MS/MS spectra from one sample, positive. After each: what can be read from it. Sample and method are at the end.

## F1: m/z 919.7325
317.2088,0.01 "C18H30NaO3+"
319.2242,0.22 "C18H32NaO3+"
320.2279,0.02
321.2396,0.04 "C18H34NaO3+"
601.5193,0.02 "C39H69O4+"
615.4984,0.01 "C39H67O5+"
617.5139,0.01 "C39H69O5+"
623.5007,0.02
637.4802,0.18
638.4832,0.05
639.4958,0.18
640.4996,0.05
919.7349,1.00 "precursor"
What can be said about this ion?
Ion formula probably C57H100NaO7+. Eluted at 25.3 min.

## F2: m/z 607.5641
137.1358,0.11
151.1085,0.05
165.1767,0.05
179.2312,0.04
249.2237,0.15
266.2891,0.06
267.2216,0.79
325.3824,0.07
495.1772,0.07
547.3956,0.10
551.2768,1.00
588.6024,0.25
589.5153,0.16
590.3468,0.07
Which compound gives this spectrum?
Ion formula probably C39H75O4+. This scan alone may not settle the call. Eluted at 25.2 min.

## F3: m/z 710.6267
411.3698,1.00
437.3829,0.92
439.3688,0.13
465.4104,0.36
467.4290,0.05
493.4427,0.10
495.4675,0.06
521.5876,0.07
523.5087,0.18 "C34H67O3+"
549.5111,0.10
577.5693,0.30 "C42H73+"
693.6265,0.20
What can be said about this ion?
The ion is C43H84NO6+. Class: Glycerolipids. This scan alone may not settle the call. Eluted at 25.3 min.

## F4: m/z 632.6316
264.2595,0.55
278.2834,0.21 "C19H36N+"
282.2549,0.05
602.6107,0.16
613.9243,0.08
614.6235,1.00 "C42H80NO+"
Which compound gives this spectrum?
Tentatively the lipid Cer 42:1;O2 (C42H83NO3, [M+H-H2O]+). This scan alone may not settle the call. Eluted at 25.1 min.

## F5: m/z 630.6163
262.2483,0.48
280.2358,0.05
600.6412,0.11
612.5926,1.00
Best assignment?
Ion formula probably C42H80NO2+. This scan alone may not settle the call. Some main peaks are unassigned, so the spectrum may be mixed. Eluted at 24.7 min.

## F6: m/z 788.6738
489.3964,0.35
491.4266,0.35
493.4092,0.32
599.5107,0.32
601.5298,0.14
753.6576,0.15
771.6686,1.00 "C49H89NO5+•"
What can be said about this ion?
Ion formula probably C49H90NO6+. This scan alone may not settle the call. Eluted at 25.6 min.

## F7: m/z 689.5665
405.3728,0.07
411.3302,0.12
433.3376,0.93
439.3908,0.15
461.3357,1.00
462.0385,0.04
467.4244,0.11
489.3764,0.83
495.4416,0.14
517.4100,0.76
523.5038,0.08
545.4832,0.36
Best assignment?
The ion is C41H78NaO6+. This scan alone may not settle the call. Some main peaks are unassigned, so the spectrum may be mixed. Eluted at 25.2 min.

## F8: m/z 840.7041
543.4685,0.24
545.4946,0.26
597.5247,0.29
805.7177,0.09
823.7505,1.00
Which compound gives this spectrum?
The ion is C53H94NO6+. This scan alone may not settle the call. Some main peaks are unassigned, so the spectrum may be mixed. Eluted at 25.7 min.

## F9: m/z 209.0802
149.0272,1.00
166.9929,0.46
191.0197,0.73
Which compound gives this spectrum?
Ion formula probably C11H13O4+. Some main peaks are unassigned, so the spectrum may be mixed. Eluted at 24.7 min.

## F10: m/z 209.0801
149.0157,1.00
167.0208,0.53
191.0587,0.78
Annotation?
Ion formula probably C11H13O4+. This scan alone may not settle the call. Some main peaks are unassigned, so the spectrum may be mixed. Eluted at 25.7 min.

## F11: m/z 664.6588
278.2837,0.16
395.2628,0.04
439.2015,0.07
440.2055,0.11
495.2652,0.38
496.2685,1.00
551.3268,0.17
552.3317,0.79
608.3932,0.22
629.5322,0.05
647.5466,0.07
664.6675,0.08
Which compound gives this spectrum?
Ion formula probably C43H86NO3+. Some main peaks are unassigned, so the spectrum may be mixed. Eluted at 25.4 min.

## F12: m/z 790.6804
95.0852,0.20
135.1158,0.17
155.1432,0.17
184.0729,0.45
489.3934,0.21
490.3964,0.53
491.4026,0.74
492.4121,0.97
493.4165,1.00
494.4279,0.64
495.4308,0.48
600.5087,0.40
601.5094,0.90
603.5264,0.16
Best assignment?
Small ions: 155.1432 C10H19O+, 95.0852 C7H11+. No formula scored well. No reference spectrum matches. Eluted at 25.5 min.

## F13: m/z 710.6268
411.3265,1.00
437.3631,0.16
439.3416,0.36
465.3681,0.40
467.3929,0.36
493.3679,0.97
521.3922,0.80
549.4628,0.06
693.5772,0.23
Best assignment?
Ion formula probably C43H84NO6+. Some main peaks are unassigned, so the spectrum may be mixed. Eluted at 25.2 min.

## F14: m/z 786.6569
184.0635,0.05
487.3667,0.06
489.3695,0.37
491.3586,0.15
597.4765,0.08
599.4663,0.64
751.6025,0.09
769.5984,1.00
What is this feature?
Ion formula probably C49H88NO6+. This scan alone may not settle the call. Some main peaks are unassigned, so the spectrum may be mixed. Eluted at 25.1 min.

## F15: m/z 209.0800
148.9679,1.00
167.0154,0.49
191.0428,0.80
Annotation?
Ion formula probably C11H13O4+. Some main peaks are unassigned, so the spectrum may be mixed. Eluted at 25.5 min.

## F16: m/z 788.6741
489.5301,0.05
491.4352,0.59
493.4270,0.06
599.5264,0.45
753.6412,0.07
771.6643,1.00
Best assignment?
Ion formula probably C49H90NO6+. This scan alone may not settle the call. Eluted at 25.4 min.

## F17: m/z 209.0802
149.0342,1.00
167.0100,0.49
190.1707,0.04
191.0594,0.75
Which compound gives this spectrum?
The ion is C11H13O4+. This scan alone may not settle the call. Some main peaks are unassigned, so the spectrum may be mixed. Eluted at 25.2 min.

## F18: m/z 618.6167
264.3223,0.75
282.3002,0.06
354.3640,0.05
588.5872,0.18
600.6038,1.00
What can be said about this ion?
Ion formula probably C41H80NO2+. This scan alone may not settle the call. Eluted at 24.8 min.

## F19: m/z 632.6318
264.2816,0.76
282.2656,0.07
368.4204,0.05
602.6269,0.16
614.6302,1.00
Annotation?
Ion formula probably C42H82NO2+. This scan alone may not settle the call. Eluted at 25.2 min.

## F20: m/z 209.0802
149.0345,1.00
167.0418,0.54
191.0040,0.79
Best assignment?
Ion formula probably C11H13O4+. Some main peaks are unassigned, so the spectrum may be mixed. Eluted at 24.9 min.

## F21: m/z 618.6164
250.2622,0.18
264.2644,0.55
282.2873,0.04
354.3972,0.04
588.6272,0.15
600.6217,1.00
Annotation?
The ion is C41H80NO2+. This scan alone may not settle the call. Some main peaks are unassigned, so the spectrum may be mixed. Eluted at 25.0 min.

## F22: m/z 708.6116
409.3325,0.41
411.3107,1.00 "C24H43O5+"
435.3446,0.16 "C27H47O4+"
437.3301,0.24
439.3558,0.04
463.3604,0.44
465.3655,0.11
491.3755,0.28
493.3859,0.07 "C30H53O5+"
519.3996,0.15
521.4038,0.15
547.4717,0.26 "C35H63O4+"
575.4905,0.17 "C36H65NO4+•"
691.5853,0.22 "C43H79O6+"
What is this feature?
Likely formula C43H78O6 ([M+NH4]+, ion C43H82NO6+). Class: Glycerolipids. Eluted at 24.7 min.

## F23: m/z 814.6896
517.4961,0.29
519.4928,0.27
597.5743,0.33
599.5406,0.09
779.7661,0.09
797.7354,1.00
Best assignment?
The ion is C51H92NO6+. This scan alone may not settle the call. Some main peaks are unassigned, so the spectrum may be mixed. Eluted at 25.6 min.

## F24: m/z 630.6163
250.2528,0.12 "C17H32N+"
262.2527,1.00 "C18H32N+"
264.2681,0.08 "C18H34N+"
280.2632,0.20 "C18H34NO+"
612.6071,0.13 "C42H78NO+"
630.6185,0.05 "precursor"
Identity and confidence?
Tentatively the lipid Cer 42:2;O2 (C42H81NO3, [M+H-H2O]+). Eluted at 24.7 min.

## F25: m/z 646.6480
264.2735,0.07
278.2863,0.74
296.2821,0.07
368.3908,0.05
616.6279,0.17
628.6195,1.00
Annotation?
The ion is C43H84NO2+. This scan alone may not settle the call. Eluted at 25.4 min.

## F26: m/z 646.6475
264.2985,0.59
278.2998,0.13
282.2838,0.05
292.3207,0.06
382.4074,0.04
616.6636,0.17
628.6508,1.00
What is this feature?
The ion is C43H84NO2+. This scan alone may not settle the call. Some main peaks are unassigned, so the spectrum may be mixed. Eluted at 25.6 min.

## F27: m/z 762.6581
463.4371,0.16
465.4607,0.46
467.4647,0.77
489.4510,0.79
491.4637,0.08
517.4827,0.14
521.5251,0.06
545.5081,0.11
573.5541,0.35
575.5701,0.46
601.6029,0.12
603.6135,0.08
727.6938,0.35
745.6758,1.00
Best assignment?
Ion formula probably C47H88NO6+. This scan alone may not settle the call. Some main peaks are unassigned, so the spectrum may be mixed. Eluted at 25.6 min.

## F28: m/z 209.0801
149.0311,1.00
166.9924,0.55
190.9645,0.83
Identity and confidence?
Ion formula probably C11H13O4+. Some main peaks are unassigned, so the spectrum may be mixed. Eluted at 25.0 min.

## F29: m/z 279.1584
149.0230,1.00 "C8H5O3+"
What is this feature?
Likely formula C16H22O4 ([M+H]+, ion C16H23O4+). Class: Benzene and substituted derivatives. Eluted at 25.5 min.
Possible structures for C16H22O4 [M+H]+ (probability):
- 0.27 Diisobutyl phthalate, CC(C)COC(=O)c1ccccc1C(=O)OCC(C)C
- 0.08 Dibutyl phthalate, CCCCOC(=O)c1ccccc1C(=O)OCCCC
- 0.06 Octyl hydrogen phthalate, CCCCCCCCOC(=O)c1ccccc1C(=O)O
- 0.59 other

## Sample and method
Species: Homo sapiens
Instrument: LTQ Velos ETD
Study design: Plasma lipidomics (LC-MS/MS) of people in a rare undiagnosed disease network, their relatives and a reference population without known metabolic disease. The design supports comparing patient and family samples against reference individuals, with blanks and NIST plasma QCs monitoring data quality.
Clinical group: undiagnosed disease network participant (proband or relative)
Method: LC-MS/MS lipidomics positive mode
Material: blood plasma
Title: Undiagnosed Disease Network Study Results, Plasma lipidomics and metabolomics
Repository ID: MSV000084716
